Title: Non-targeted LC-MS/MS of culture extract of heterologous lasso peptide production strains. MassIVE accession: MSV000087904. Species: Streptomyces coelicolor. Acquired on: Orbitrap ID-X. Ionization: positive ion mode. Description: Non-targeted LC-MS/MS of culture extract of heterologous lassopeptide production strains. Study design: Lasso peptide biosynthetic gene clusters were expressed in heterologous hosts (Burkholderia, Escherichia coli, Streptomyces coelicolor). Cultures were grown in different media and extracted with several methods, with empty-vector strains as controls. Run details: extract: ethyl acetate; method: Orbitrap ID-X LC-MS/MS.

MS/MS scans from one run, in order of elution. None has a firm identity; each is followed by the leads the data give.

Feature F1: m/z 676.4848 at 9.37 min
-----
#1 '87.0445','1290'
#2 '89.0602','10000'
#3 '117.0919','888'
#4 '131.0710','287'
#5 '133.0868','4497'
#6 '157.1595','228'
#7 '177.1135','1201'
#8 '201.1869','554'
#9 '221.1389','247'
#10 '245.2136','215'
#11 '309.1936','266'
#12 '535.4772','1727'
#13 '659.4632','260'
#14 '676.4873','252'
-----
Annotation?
Tentative composition C32H70NO13+. This spectrum alone may not be enough to confirm it. (p = 0.51).
Assigned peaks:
- m/z 87.0445 C4H7O2+
- m/z 89.0602 C4H9O2+
- m/z 117.0919 C6H13O2+
- m/z 133.0868 C6H13O3+
- m/z 676.4873 C32H70NO13+ precursor

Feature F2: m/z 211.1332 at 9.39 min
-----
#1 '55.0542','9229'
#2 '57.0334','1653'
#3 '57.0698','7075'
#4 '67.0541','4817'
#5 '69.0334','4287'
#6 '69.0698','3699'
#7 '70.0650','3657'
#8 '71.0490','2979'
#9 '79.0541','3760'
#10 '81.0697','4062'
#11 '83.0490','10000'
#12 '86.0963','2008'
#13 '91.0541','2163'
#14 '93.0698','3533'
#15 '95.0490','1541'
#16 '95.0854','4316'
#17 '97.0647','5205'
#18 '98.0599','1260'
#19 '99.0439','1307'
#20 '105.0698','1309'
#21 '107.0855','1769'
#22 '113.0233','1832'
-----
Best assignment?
Fragments with one fitting formula: 113.0233 C5H5O3+, 107.0855 C8H11+, 105.0698 C8H9+, 99.0439 C5H7O2+, 97.0647 C6H9O+, 95.0854 C7H11+, 95.0490 C6H7O+, 93.0698 C7H9+, 91.0541 C7H7+, 86.0963 C5H12N+, 83.0490 C5H7O+, 81.0697 C6H9+, 79.0541 C6H7+, 71.0490 C4H7O+, 69.0698 C5H9+, 69.0334 C4H5O+, 67.0541 C5H7+, 57.0698 C4H9+, 57.0334 C3H5O+, 55.0542 C4H7+. Often a marker: 91.0541 (benzyl or tropylium), 86.0963 (leucine or isoleucine immonium); isomers are possible.

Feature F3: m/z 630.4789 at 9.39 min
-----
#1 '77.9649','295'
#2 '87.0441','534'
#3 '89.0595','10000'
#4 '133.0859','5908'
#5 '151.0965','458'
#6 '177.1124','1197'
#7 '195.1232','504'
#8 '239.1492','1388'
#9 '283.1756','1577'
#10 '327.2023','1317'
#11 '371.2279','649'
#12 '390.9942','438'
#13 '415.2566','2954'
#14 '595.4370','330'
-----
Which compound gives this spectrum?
Likely formula C31H64O11 ([M+NH4]+, ion C31H68NO11+). (p = 0.82).
Assigned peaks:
- m/z 87.0441 C4H7O2+
- m/z 89.0595 C4H9O2+
- m/z 133.0859 C6H13O3+
- m/z 151.0965 C6H15O4+
- m/z 177.1124 C8H17O4+
- m/z 195.1232 C8H19O5+
- m/z 239.1492 C10H23O6+
- m/z 283.1756 C12H27O7+
- m/z 327.2023 C14H31O8+
- m/z 371.2279 C16H35O9+
Chance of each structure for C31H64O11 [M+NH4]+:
- CCCCCCCCCCCOCCOCCOCCOCCOCCOCCOCCOCCOCCOCCO, p=35%
- CCCCCC(CCCCC)OCCOCCOCCOCCOCCOCCOCCOCCOCCOCCO, p=7%
- none of these, p=58%

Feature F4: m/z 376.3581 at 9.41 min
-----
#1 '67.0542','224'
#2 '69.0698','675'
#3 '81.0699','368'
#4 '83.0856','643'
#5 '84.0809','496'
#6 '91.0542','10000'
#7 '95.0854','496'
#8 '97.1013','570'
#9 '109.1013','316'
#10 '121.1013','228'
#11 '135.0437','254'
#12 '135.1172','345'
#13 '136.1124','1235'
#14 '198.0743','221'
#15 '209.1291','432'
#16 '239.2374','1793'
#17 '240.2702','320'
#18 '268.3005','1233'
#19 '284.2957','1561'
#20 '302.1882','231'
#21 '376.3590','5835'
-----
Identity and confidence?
Likely formula C25H46NO ([M]+, ion C25H46NO+). Likely class: Benzene and substituted derivatives. (p = 0.75).
Assigned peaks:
- m/z 69.0698 C5H9+
- m/z 83.0856 C6H11+
- m/z 84.0809 C5H10N+
- m/z 91.0542 C7H7+
- m/z 95.0854 C7H11+
- m/z 97.1013 C7H13+
- m/z 136.1124 C9H14N+
- m/z 239.2374 C16H31O+
- m/z 268.3005 C18H38N+
- m/z 284.2957 C18H38NO+ (C7H8 lost)
- m/z 376.3590 C25H46NO+ precursor
Chance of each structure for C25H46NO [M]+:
- CCCCCCCCCCCCCCCC(O)[N+](C)(C)Cc1ccccc1 (in silico), p=9%
- CCCCCCCCCCCCC(O)CCC[N+](C)(C)Cc1ccccc1 (in silico), p=5%
- benzyl-(2-hydroxyhexadecan-3-yl)-dimethylazanium, CCCCCCCCCCCCCC(C(C)O)[N+](C)(C)Cc1ccccc1, p=4%
- benzyl-(2-hydroxyhexadecyl)-dimethylazanium, CCCCCCCCCCCCCCC(O)C[N+](C)(C)Cc1ccccc1, p=3%
- none of these, p=79%

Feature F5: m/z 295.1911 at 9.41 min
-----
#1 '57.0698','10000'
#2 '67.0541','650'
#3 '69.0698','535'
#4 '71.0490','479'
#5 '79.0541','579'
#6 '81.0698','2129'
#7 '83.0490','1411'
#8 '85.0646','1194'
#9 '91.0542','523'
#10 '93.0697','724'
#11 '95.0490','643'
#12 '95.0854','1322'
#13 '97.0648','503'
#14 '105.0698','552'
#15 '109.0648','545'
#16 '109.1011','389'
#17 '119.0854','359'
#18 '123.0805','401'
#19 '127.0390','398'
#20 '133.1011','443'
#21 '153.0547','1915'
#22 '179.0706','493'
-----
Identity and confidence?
Likely formula C17H26O4 ([M+H]+, ion C17H27O4+). (p = 0.89).
Assigned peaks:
- m/z 57.0698 C4H9+
- m/z 67.0541 C5H7+
- m/z 69.0698 C5H9+
- m/z 71.0490 C4H7O+
- m/z 79.0541 C6H7+
- m/z 81.0698 C6H9+
- m/z 83.0490 C5H7O+
- m/z 85.0646 C5H9O+
- m/z 91.0542 C7H7+
- m/z 93.0697 C7H9+
- m/z 95.0490 C6H7O+
- m/z 95.0854 C7H11+
- m/z 97.0648 C6H9O+
- m/z 105.0698 C8H9+
- m/z 109.0648 C7H9O+
- m/z 123.0805 C8H11O+
- m/z 133.1011 C10H13+
- m/z 153.0547 C8H9O3+
- m/z 179.0706 C10H11O3+

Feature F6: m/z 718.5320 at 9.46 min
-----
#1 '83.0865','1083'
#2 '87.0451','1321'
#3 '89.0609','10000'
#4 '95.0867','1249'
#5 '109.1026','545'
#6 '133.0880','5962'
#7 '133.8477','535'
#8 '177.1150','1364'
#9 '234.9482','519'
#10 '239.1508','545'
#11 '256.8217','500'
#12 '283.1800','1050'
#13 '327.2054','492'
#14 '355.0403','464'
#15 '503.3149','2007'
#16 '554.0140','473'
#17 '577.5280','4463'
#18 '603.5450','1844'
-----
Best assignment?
Tentative composition C35H76NO13+.

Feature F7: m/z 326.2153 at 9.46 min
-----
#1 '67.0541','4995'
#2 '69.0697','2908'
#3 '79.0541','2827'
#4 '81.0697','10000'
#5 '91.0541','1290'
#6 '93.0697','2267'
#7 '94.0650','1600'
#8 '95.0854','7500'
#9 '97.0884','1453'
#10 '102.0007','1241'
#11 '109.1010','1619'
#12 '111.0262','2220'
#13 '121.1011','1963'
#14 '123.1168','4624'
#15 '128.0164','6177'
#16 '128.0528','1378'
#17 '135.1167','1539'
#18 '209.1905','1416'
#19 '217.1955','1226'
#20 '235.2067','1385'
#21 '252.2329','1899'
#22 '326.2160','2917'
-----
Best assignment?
Likely formula C18H31NO2S ([M+H]+, ion C18H32NO2S+). (p = 0.77).
Assigned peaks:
- m/z 67.0541 C5H7+
- m/z 69.0697 C5H9+
- m/z 79.0541 C6H7+
- m/z 81.0697 C6H9+
- m/z 91.0541 C7H7+
- m/z 93.0697 C7H9+
- m/z 94.0650 C6H8N+
- m/z 95.0854 C7H11+
- m/z 102.0007 C3H4NOS+
- m/z 109.1010 C8H13+
- m/z 111.0262 C6H7S+
- m/z 121.1011 C9H13+
- m/z 123.1168 C9H15+
- m/z 128.0164 C5H6NOS+
- m/z 128.0528 C6H10NS+
- m/z 135.1167 C10H15+
- m/z 209.1905 C14H25O+
- m/z 217.1955 C16H25+
- m/z 252.2329 C16H30NO+ (C2H2OS lost)
- m/z 326.2160 C18H32NO2S+ precursor
Chance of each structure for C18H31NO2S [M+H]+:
- S-farnesylcysteine, CC(C)=CCCC(C)=CCCC(C)=CCSCC(N)C(=O)O, p=19%
- none of these, p=81%

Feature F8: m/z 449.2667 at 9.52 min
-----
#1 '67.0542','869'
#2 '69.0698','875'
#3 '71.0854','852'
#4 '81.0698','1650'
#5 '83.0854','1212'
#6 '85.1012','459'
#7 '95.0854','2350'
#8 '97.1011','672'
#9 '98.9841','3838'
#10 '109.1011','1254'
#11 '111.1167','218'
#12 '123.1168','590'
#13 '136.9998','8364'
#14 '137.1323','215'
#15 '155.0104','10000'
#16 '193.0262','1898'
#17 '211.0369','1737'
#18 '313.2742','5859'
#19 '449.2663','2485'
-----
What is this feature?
Fragments with one fitting formula: 123.1168 C9H15+, 109.1011 C8H13+, 97.1011 C7H13+, 95.0854 C7H11+, 83.0854 C6H11+, 81.0698 C6H9+, 71.0854 C5H11+, 69.0698 C5H9+, 67.0542 C5H7+. Candidate ion formulas, none certain: C22H42O7P+ 0.40.

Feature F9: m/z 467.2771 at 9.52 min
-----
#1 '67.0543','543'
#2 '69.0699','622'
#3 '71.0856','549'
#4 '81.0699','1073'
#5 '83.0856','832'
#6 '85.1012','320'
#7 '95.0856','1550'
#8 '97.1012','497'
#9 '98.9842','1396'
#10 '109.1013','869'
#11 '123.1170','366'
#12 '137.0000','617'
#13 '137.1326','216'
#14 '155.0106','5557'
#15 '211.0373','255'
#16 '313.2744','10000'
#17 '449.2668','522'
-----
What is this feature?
Tentative composition C22H44O8P+. Likely class: Glycerophospholipids. (p = 0.68).
Assigned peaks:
- m/z 67.0543 C5H7+
- m/z 69.0699 C5H9+
- m/z 71.0856 C5H11+
- m/z 81.0699 C6H9+
- m/z 83.0856 C6H11+
- m/z 95.0856 C7H11+
- m/z 97.1012 C7H13+
- m/z 98.9842 H4O4P+
- m/z 109.1013 C8H13+
- m/z 137.0000 C3H6O4P+
- m/z 155.0106 C3H8O5P+
- m/z 313.2744 C19H37O3+
- m/z 449.2668 C22H42O7P+ (H2O lost)

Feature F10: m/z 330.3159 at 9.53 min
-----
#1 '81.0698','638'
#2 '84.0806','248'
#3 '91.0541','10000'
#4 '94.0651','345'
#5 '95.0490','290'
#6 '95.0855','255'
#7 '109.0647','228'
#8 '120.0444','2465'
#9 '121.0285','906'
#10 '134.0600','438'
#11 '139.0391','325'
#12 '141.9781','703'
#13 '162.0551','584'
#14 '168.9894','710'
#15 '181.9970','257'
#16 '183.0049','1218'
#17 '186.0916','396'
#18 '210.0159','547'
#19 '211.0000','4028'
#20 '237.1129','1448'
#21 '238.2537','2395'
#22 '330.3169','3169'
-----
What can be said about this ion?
Likely formula C23H39N ([M+H]+, ion C23H40N+). (p = 0.79).
Assigned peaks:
- m/z 81.0698 C6H9+
- m/z 91.0541 C7H7+
- m/z 238.2537 C16H32N+ (C7H8 lost)
- m/z 330.3169 C23H40N+ precursor

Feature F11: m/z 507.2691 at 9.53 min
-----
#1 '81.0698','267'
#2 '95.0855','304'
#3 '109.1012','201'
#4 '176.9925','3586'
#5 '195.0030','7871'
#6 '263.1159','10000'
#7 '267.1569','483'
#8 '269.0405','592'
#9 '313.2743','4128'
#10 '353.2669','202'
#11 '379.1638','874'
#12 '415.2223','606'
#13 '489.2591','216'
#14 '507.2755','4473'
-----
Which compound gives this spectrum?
Probably LPG 16:0, C22H45O9P, as [M+Na]+. (p = 0.88).
Assigned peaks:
- m/z 176.9925 C3H7NaO5P+
- m/z 195.0030 C3H9NaO6P+
- m/z 267.1569 C13H24NaO4+
- m/z 269.0405 C6H15NaO8P+
- m/z 313.2743 C19H37O3+
- m/z 415.2223 C19H37NaO6P+ (C3H8O3 lost)

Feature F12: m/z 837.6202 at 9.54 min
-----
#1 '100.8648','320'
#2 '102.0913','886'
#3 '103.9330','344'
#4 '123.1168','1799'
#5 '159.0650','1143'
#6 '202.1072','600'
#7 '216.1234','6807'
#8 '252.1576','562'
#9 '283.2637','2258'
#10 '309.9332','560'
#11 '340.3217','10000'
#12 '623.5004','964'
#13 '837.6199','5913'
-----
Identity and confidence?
Fragments with one fitting formula: 159.0650 C7H11O4+, 123.1168 C9H15+, 102.0913 C5H12NO+.

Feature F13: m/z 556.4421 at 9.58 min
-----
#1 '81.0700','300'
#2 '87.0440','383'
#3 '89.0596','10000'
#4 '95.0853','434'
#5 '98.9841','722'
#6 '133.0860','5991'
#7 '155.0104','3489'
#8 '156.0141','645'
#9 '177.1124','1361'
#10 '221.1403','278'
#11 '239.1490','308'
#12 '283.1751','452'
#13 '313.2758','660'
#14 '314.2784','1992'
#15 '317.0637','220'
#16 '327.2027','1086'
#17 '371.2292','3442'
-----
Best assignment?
Likely Octaethylene glycol monododecyl ether, CCCCCCCCCCCCOCCOCCOCCOCCOCCOCCOCCOCCO or a close isomer (C28H58O9, [M+NH4]+). Likely class: Organooxygen compounds. (p = 0.72).
Assigned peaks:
- m/z 89.0596 C4H9O2+
- m/z 95.0853 C7H11+
- m/z 133.0860 C6H13O3+
- m/z 177.1124 C8H17O4+
- m/z 283.1751 C12H27O7+
Chance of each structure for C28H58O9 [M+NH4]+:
- Octaethylene glycol monododecyl ether, CCCCCCCCCCCCOCCOCCOCCOCCOCCOCCOCCOCCO, p=72%
- none of these, p=28%

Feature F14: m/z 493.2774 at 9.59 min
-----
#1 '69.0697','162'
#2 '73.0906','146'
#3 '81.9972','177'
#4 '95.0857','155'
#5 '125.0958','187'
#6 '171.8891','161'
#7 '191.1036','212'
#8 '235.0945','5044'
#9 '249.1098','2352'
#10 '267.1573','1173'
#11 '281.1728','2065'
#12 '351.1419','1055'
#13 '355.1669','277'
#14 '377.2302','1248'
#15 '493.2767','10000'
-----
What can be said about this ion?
Tentative composition C25H42NaO8+. (p = 0.80).
Assigned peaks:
- m/z 191.1036 C10H16NaO2+
- m/z 235.0945 C11H16NaO4+
- m/z 249.1098 C12H18NaO4+
- m/z 267.1573 C13H24NaO4+
- m/z 281.1728 C14H26NaO4+
- m/z 351.1419 C16H24NaO7+
- m/z 377.2302 C20H34NaO5+
- m/z 493.2767 C25H42NaO8+ precursor

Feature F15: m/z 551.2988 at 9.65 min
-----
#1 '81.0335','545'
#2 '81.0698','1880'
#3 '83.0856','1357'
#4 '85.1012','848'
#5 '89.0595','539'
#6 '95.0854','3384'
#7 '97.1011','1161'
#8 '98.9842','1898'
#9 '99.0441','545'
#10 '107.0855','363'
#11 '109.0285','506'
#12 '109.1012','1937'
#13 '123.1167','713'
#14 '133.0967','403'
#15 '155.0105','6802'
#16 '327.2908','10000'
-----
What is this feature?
The ion is C26H48O10P+. Likely class: Glycerophospholipids. (p = 0.94).
Assigned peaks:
- m/z 81.0335 C5H5O+
- m/z 81.0698 C6H9+
- m/z 83.0856 C6H11+
- m/z 85.1012 C6H13+
- m/z 89.0595 C4H9O2+
- m/z 95.0854 C7H11+
- m/z 97.1011 C7H13+
- m/z 98.9842 H4O4P+
- m/z 99.0441 C5H7O2+
- m/z 109.0285 C6H5O2+
- m/z 109.1012 C8H13+
- m/z 123.1167 C9H15+
- m/z 155.0105 C3H8O5P+

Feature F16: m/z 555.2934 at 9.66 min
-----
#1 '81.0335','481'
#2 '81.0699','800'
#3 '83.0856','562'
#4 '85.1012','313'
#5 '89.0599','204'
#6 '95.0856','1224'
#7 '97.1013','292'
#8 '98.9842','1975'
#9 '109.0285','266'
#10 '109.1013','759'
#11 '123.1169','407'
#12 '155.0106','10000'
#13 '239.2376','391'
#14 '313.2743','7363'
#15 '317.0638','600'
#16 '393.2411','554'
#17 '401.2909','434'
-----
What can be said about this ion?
Probably LPI 16:0, C25H49O12P, as [M+H-H2O]+. (p = 0.83).
Assigned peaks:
- m/z 81.0335 C5H5O+
- m/z 81.0699 C6H9+
- m/z 83.0856 C6H11+
- m/z 95.0856 C7H11+
- m/z 98.9842 H4O4P+
- m/z 109.1013 C8H13+
- m/z 123.1169 C9H15+
- m/z 155.0106 C3H8O5P+
- m/z 313.2743 C19H37O3+
- m/z 317.0638 C9H18O10P+
- m/z 393.2411 C19H38O6P+
- m/z 401.2909 C22H41O6+

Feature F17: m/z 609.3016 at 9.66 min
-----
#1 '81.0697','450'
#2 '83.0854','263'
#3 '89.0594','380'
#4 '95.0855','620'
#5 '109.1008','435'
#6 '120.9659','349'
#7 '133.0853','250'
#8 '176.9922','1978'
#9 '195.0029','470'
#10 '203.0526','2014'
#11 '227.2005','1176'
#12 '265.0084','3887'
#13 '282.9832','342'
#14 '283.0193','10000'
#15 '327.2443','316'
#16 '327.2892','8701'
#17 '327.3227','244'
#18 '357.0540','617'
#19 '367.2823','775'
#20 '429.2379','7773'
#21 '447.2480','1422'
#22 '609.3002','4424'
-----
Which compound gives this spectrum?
Likely formula C26H51O12P ([M+Na]+, ion C26H51NaO12P+). Likely class: Glycerophospholipids. (p = 0.97).
Assigned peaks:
- m/z 81.0697 C6H9+
- m/z 95.0855 C7H11+
- m/z 109.1008 C8H13+
- m/z 176.9922 C3H7NaO5P+
- m/z 195.0029 C3H9NaO6P+
- m/z 203.0526 C6H12NaO6+
- m/z 227.2005 C14H27O2+
- m/z 265.0084 C6H11NaO8P+
- m/z 283.0193 C6H13NaO9P+
- m/z 327.2892 C20H39O3+
- m/z 367.2823 C20H40NaO4+
- m/z 429.2379 C20H39NaO6P+
- m/z 447.2480 C20H41NaO7P+
- m/z 609.3002 C26H51NaO12P+ precursor

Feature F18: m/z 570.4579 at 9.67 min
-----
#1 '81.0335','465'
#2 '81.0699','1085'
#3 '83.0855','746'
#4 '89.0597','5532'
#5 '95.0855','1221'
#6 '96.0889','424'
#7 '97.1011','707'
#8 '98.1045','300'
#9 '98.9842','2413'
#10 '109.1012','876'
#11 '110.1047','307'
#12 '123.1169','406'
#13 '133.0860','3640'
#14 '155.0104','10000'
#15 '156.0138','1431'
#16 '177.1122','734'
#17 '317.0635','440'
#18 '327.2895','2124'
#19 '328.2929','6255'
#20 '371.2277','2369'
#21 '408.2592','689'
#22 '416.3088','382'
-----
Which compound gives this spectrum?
The ion is C29H64NO9+. A better scan would help confirm this.

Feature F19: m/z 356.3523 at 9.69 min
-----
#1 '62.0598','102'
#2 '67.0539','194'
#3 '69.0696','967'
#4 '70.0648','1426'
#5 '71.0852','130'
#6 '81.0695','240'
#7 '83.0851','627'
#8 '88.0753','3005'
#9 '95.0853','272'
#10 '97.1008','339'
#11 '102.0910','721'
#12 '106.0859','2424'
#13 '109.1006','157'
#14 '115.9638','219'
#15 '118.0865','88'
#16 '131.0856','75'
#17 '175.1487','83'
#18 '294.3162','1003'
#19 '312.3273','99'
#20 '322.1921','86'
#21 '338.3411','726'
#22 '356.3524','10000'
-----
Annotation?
Tentative composition C22H46NO2+. (p = 0.57).
Assigned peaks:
- m/z 67.0539 C5H7+
- m/z 69.0696 C5H9+
- m/z 70.0648 C4H8N+
- m/z 71.0852 C5H11+
- m/z 81.0695 C6H9+
- m/z 83.0851 C6H11+
- m/z 88.0753 C4H10NO+
- m/z 95.0853 C7H11+
- m/z 97.1008 C7H13+
- m/z 102.0910 C5H12NO+
- m/z 106.0859 C4H12NO2+
- m/z 109.1006 C8H13+
- m/z 294.3162 C20H40N+ (C2H6O2 lost)
- m/z 338.3411 C22H44NO+ (H2O lost)
- m/z 356.3524 C22H46NO2+ precursor

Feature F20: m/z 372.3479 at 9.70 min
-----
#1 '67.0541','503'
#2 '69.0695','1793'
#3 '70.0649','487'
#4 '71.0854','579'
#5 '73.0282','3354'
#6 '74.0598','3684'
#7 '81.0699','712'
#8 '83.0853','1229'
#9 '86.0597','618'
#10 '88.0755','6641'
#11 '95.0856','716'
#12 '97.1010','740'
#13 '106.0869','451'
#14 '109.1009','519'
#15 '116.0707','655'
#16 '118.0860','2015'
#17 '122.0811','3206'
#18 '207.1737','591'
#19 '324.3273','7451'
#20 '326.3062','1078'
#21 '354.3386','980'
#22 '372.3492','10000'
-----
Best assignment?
The ion is C22H46NO3+. (p = 1.00).
Assigned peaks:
- m/z 67.0541 C5H7+
- m/z 69.0695 C5H9+
- m/z 70.0649 C4H8N+
- m/z 71.0854 C5H11+
- m/z 73.0282 C3H5O2+
- m/z 74.0598 C3H8NO+
- m/z 81.0699 C6H9+
- m/z 83.0853 C6H11+
- m/z 86.0597 C4H8NO+
- m/z 88.0755 C4H10NO+
- m/z 95.0856 C7H11+
- m/z 97.1010 C7H13+
- m/z 106.0869 C4H12NO2+
- m/z 109.1009 C8H13+
- m/z 116.0707 C5H10NO2+
- m/z 118.0860 C5H12NO2+
- m/z 122.0811 C4H12NO3+
- m/z 326.3062 C20H40NO2+ (C2H6O lost)
- m/z 372.3492 C22H46NO3+ precursor

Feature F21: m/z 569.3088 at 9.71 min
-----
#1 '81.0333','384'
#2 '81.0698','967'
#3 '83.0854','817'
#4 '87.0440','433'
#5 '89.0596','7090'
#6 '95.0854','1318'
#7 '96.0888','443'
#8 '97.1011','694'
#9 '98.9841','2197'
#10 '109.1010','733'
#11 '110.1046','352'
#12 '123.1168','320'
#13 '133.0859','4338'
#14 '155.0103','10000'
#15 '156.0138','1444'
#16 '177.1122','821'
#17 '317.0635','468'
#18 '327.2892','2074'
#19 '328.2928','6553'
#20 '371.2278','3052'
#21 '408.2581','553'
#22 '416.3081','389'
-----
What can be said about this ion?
A weak lead: LPI 17:0, C26H51O12P, [M+H-H2O]+. A better scan would help confirm this. (p = 0.56).
Assigned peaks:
- m/z 81.0698 C6H9+
- m/z 83.0854 C6H11+
- m/z 87.0440 C4H7O2+
- m/z 89.0596 C4H9O2+
- m/z 95.0854 C7H11+
- m/z 97.1011 C7H13+
- m/z 98.9841 H4O4P+
- m/z 109.1010 C8H13+
- m/z 133.0859 C6H13O3+
- m/z 155.0103 C3H8O5P+
- m/z 177.1122 C8H17O4+
- m/z 317.0635 C9H18O10P+
- m/z 327.2892 C20H39O3+

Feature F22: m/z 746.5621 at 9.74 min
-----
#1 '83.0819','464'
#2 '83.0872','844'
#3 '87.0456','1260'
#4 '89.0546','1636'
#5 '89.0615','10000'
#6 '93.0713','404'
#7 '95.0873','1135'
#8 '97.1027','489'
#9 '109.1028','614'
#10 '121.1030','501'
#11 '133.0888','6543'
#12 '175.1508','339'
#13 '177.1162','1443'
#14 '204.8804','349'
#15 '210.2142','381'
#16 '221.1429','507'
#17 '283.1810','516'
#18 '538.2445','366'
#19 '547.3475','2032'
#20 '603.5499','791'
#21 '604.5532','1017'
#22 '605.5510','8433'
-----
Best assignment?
Tentative composition C37H80NO13+. A better scan would help confirm this.
